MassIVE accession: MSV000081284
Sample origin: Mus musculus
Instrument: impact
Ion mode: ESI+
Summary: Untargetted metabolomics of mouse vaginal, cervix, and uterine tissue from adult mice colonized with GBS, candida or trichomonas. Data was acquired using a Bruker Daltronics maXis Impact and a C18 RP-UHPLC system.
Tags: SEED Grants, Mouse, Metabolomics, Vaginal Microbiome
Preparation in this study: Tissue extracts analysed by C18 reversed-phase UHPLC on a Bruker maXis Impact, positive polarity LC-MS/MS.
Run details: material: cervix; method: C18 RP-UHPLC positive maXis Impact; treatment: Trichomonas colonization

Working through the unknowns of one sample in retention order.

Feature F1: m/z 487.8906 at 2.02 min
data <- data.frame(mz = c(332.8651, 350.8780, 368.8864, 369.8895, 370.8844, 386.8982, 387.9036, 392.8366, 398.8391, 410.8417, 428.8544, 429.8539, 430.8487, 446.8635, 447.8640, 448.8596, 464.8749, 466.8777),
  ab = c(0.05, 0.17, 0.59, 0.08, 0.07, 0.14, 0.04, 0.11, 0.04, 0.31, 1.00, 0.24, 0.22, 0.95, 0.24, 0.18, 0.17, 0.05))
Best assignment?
Reads as inorganic or metal-containing ion.

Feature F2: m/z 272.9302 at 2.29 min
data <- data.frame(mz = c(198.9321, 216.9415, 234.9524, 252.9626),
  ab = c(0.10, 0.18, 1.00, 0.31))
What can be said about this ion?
Reads as inorganic or metal-containing ion.

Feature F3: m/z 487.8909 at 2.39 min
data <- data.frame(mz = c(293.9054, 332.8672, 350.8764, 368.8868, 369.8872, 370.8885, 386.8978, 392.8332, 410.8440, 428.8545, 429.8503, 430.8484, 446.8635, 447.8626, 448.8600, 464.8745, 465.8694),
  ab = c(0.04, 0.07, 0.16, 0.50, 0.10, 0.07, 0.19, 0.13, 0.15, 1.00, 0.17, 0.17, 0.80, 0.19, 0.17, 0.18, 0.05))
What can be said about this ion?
Reads as inorganic or metal-containing ion.

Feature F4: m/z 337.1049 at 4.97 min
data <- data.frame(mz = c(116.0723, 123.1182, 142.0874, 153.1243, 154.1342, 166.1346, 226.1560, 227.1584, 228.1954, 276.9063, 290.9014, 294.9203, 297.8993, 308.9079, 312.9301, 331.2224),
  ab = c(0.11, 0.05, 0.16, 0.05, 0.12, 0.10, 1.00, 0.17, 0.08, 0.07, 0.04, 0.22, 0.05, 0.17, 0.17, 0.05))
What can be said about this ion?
No confident formula. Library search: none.

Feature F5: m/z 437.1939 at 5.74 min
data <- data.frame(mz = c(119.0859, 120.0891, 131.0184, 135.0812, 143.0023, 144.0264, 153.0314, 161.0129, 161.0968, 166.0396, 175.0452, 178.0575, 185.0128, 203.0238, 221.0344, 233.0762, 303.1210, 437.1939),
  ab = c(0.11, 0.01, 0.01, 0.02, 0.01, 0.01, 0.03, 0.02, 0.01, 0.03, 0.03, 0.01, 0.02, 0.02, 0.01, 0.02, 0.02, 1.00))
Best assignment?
[M+Na]+ of C24H30O6; a weak lead is Dimethyldibenzylidene sorbitol, Cc1ccc(C2OC3COC(c4ccc(C)c(C)c4)OC3C(C(O)CO)O2)cc1C or something close to it.
Peak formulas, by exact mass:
119.0859 = C9H11+
135.0812 = C9H11O+
153.0314 = C9H6NaO+
161.0968 = C11H13O+
166.0396 = C10H7NaO+•
303.1210 = C15H20NaO5+
437.1939 = C24H30NaO6+ precursor
Chance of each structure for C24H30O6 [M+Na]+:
19% Dimethyldibenzylidene sorbitol, Cc1ccc(C2OC3COC(c4ccc(C)c(C)c4)OC3C(C(O)CO)O2)cc1C
6% Cc1ccc(C2OCC(C3OC(c4ccc(C)c(C)c4)OC3C(O)CO)O2)cc1C
5% Cc1ccc(C2OC3COC(c4ccc(C)cc4C)OC3C(C(O)CO)O2)c(C)c1
5% Cc1cc(C)cc(C2OC3COC(c4cc(C)cc(C)c4)OC3C(C(O)CO)O2)c1
5% CCc1ccc(C2OC3COC(c4ccc(CC)cc4)OC3C(C(O)CO)O2)cc1
60% not listed

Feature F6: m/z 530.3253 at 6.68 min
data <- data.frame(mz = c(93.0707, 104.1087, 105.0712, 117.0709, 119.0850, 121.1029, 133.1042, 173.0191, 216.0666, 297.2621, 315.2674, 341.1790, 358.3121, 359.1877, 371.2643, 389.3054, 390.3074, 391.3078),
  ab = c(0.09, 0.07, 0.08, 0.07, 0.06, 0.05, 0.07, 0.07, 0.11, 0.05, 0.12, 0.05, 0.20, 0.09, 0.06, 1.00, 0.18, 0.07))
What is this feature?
Likely the lipid LPE 22:4 (C27H48NO7P, [M+H]+).
Peak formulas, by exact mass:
93.0707 = C7H9+
105.0712 = C8H9+
117.0709 = C9H9+
216.0666 = C12H10NO3+
358.3121 = C24H40NO+
389.3054 = C25H41O3+

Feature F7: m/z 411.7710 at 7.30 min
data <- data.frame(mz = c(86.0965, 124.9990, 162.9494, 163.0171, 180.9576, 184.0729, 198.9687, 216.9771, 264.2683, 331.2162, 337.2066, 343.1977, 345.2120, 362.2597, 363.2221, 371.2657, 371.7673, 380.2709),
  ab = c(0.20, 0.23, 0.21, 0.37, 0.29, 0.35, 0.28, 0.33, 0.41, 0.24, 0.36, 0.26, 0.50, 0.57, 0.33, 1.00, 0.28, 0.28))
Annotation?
No confident formula. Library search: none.

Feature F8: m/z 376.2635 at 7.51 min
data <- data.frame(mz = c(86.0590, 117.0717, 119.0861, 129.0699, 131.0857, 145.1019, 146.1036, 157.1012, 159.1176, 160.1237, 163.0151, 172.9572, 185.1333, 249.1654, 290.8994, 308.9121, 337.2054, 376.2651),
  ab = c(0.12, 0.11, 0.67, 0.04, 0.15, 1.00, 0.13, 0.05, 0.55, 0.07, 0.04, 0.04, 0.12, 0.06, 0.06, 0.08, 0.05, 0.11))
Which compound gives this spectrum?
Ion formula probably C26H34NO+.
Peak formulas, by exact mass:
119.0861 = C9H11+
129.0699 = C10H9+
131.0857 = C10H11+
145.1019 = C11H13+
157.1012 = C12H13+
159.1176 = C12H15+
185.1333 = C14H17+
249.1654 = C19H21+
376.2651 = C26H34NO+ precursor

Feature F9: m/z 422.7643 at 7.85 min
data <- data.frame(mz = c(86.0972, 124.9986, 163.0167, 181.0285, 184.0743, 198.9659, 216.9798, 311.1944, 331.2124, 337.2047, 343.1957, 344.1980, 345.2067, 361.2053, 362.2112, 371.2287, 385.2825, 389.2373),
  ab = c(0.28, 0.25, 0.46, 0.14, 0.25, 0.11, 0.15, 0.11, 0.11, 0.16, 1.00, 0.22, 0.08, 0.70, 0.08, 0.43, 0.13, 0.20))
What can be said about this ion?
No confident formula. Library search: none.

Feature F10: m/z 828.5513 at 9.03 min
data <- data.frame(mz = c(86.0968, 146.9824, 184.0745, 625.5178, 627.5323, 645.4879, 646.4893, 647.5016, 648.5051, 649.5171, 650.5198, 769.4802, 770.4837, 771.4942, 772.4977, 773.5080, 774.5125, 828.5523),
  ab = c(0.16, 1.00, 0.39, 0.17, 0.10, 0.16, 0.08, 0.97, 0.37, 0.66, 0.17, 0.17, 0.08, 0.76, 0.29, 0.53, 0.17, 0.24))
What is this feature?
Ion formula probably C46H80NNaO8P+.
Peak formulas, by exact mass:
86.0968 = C5H12N+
146.9824 = C2H5NaO4P+
769.4802 = C43H71NaO8P+ (C3H9N lost)
771.4942 = C43H73NaO8P+ (C3H7N lost)
828.5523 = C46H80NNaO8P+ precursor

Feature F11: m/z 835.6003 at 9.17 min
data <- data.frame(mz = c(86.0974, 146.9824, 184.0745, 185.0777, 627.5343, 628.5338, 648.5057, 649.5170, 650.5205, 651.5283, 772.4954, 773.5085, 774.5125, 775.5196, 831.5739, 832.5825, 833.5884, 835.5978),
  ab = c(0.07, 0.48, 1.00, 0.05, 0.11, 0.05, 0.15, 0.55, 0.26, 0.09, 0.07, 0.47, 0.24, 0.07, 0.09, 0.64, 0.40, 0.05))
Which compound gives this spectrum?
Ion formula probably C47H84N2O8P+. This ion alone may not settle the call.

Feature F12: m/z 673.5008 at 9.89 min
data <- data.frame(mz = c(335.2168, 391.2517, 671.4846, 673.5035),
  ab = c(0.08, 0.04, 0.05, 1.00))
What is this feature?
Ion formula probably C39H70NaO7+. A better scan would help confirm this.

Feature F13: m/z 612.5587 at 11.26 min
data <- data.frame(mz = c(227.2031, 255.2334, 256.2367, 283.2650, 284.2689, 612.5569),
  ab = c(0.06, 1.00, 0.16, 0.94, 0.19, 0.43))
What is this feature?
Tentative formulas, best first: C37H74NO5+ (57% of fragment height). If C37H74NO5+: fragment formulas: 283.2650 C18H35O2+, 255.2334 C16H31O2+. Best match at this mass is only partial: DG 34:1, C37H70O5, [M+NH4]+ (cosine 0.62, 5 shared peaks).

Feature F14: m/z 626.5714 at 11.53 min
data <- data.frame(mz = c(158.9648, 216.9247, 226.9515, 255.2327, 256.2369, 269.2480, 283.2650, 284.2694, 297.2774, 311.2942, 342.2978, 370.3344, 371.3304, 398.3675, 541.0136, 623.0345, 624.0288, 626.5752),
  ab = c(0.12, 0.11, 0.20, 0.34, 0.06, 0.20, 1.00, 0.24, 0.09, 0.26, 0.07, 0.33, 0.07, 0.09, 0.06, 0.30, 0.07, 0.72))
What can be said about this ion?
Tentative formulas, best first: C38H76NO5+ (42% of fragment height). If C38H76NO5+: peaks explained: 370.3344 C22H44NO3+, 311.2942 C20H39O2+, 283.2650 C18H35O2+, 269.2480 C17H33O2+, 255.2327 C16H31O2+. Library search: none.

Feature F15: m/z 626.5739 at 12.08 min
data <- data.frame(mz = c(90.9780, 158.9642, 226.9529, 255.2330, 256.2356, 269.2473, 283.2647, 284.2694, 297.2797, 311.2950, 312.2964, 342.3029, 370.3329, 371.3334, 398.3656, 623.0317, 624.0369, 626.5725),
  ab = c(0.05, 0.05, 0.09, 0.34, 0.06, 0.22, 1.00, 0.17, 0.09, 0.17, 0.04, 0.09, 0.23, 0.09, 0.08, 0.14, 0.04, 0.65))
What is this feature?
Tentative formulas, best first: C38H76NO5+ (59% of fragment height). If C38H76NO5+: assigned ions: 398.3656 C24H48NO3+, 370.3329 C22H44NO3+, 342.3029 C20H40NO3+, 311.2950 C20H39O2+, 297.2797 C19H37O2+, 283.2647 C18H35O2+, 269.2473 C17H33O2+, 255.2330 C16H31O2+. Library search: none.

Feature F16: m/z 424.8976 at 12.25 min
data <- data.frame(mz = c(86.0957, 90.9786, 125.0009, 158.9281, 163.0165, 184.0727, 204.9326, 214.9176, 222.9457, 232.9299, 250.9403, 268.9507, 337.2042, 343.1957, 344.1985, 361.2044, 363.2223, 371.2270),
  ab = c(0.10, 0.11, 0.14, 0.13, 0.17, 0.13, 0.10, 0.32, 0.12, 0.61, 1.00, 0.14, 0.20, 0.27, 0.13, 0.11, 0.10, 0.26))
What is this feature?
Reads as inorganic or metal-containing ion. A better scan would help confirm this.
